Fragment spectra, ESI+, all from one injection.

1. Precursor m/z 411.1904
(211.0872 2) (C13H11N2O+); (212.0934 2); (295.1445 1) (C18H19N2O2+); (302.1377 1) (C17H20NO4+); (314.1035 1) (C17H16NO5+ (C6H11N lost)); (319.1436 1) (C20H19N2O2+ (C3H8O3 lost)); (321.1230 1) (C19H17N2O3+ (C4H10O2 lost)); (322.1306 2) (C19H18N2O3+•);
(329.1284 2) (C21H17N2O2+ (C2H10O3 lost)); (333.1230 1) (C20H17N2O3+ (C3H10O2 lost)); (335.1389 1) (C20H19N2O3+ (C3H8O2 lost)); (346.1286 1); (361.1546 2) (C22H21N2O3+ (CH6O2 lost)); (362.1593 1); (363.1327 4) (C21H19N2O4+ (C2H8O lost)); (364.1377 2);
(378.1560 5) (C22H22N2O4+•); (379.1620 3); (393.1806 19) (C23H25N2O4+ (H2O lost)); (394.1841 6); (396.1687 3) (C22H24N2O5+•); (411.1913 100) (precursor)
Assignment: Ion C23H27N2O5+, likely [M+H]+ of C23H26N2O5; structure open. Eluted at 18.8 min.

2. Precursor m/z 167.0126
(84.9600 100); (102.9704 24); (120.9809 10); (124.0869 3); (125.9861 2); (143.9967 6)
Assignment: Likely inorganic or metal-containing ion. Eluted at 18.8 min.

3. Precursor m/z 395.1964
(75.0444 2) (C3H7O2+); (108.0810 2) (C7H10N+); (109.0650 1) (C7H9O+); (159.0678 1); (174.0913 28) (C11H12NO+); (192.1020 2) (C11H14NO2+); (200.1074 4) (C13H14NO+); (212.0922 2) (C10H14NO4+);
(224.1276 6) (C12H18NO3+); (227.1177 5) (C14H15N2O+); (236.1281 6) (C13H18NO3+); (237.1025 1) (C15H13N2O+); (251.1179 2) (C16H15N2O+); (255.1492 2) (C16H19N2O+); (279.1483 4) (C18H19N2O+); (281.1642 3) (C18H21N2O+);
(328.1544 2) (C19H22NO4+ (C4H5N lost)); (365.1494 6) (C21H21N2O4+ (C2H6 lost)); (380.1728 8) (C22H24N2O4+•); (381.1782 4); (393.1819 5); (395.1967 100) (precursor)
Assignment: Ion C23H27N2O4+, likely [M+H]+ of C23H26N2O4; structure open. Eluted at 18.8 min.

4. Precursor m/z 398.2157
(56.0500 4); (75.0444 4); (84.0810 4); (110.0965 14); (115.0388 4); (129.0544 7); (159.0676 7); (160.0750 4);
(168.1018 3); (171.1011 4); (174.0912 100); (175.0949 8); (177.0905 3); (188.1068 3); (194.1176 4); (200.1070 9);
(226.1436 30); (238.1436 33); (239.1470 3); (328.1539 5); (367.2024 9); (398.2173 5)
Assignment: Small ions: 110.0965 C7H12N+. Candidate ion formulas, none certain: C20H32NO7+ (score 0.16, explains 87%). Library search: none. Eluted at 18.8 min.

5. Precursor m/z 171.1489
(55.0547 3) (C4H7+); (72.0447 50) (C3H6NO+ (C6H13N lost)); (73.0480 2); (83.0858 13) (C6H11+ (C3H8N2O lost)); (88.0759 1); (88.9529 4); (89.0712 70) (C3H9N2O+ (C6H10 lost)); (90.0746 3);
(148.9770 2); (153.0657 1); (171.1491 100) (precursor)
Assignment: Ion C9H19N2O+, likely [M+H]+ of C9H18N2O; structure open. Eluted at 18.8 min.
Candidates for C9H18N2O [M+H]+, with the chance of each: 3-Cyclohexyl-1,1-dimethylurea, CN(C)C(=O)NC1CCCCC1 (0.14); not listed (0.86)

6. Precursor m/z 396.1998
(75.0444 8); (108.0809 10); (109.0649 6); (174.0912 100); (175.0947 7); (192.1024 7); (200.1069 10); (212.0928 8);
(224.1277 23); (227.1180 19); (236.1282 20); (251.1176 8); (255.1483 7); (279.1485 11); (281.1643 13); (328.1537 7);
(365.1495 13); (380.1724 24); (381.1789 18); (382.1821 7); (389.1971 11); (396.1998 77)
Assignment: Ion C23H27N2O4+, likely [M+H]+ of C23H26N2O4; structure open. The selected precursor is its M+1 isotope peak. Eluted at 18.8 min.

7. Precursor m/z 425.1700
(179.0343 14) (C9H7O4+); (215.0812 13) (C12H11N2O2+); (290.1041 13) (C15H16NO5+); (305.0919 15) (C18H13N2O3+); (305.1280 62) (C19H17N2O2+); (306.1329 17); (333.1227 48) (C20H17N2O3+ (C3H8O3 lost)); (334.1263 13);
(347.1385 35) (C21H19N2O3+ (C2H6O3 lost)); (361.1174 32) (C21H17N2O4+ (C2H8O2 lost)); (365.1495 100) (C21H21N2O4+ (C2H4O2 lost)); (366.1525 31); (379.1263 20); (379.1652 64) (C22H23N2O4+ (CH2O2 lost)); (380.1696 14); (392.1710 18);
(393.1414 56); (394.1460 18); (407.1968 55); (408.1969 21); (409.2136 21); (410.1823 19)
Assignment: Ion C23H25N2O6+, likely [M+H]+ of C23H24N2O6; structure open. Eluted at 18.8 min.

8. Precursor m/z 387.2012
(55.0547 6) (C4H7+); (69.0703 24) (C5H9+); (83.0494 14) (C5H7O+); (89.0599 14) (C4H9O2+); (101.0599 13) (C5H9O2+); (111.0442 37) (C6H7O2+); (129.0546 15) (C6H9O3+); (133.0859 8) (C6H13O3+);
(155.0702 44) (C8H11O3+); (156.0725 4); (160.0757 4); (173.0807 100) (C8H13O4+); (174.0850 8); (251.0819 21); (280.1204 12); (281.1275 7);
(353.1125 5); (363.1713 10); (371.2270 6); (385.1747 5); (385.2171 13); (387.2011 73) (precursor)
Assignment: Tentatively CC1(C)COC(=O)CCCCC(=O)OCCOC(=O)CCCCC(=O)OC1 or a related isomer (C19H30O8, [M+H]+). Likely class: Carboxylic acids and derivatives. Eluted at 18.8 min.
Candidates for C19H30O8 [M+H]+, with the chance of each: CC1(C)COC(=O)CCCCC(=O)OCCOC(=O)CCCCC(=O)OC1 (0.37); not listed (0.63)

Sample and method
Sample origin: Mitragyna speciosa
MS platform: Q Exactive Plus
Run details: material: leaf; strain: red vein; method: positive mode, Q Exactive Plus
Data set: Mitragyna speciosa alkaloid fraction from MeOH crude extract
Tags: Natural Product
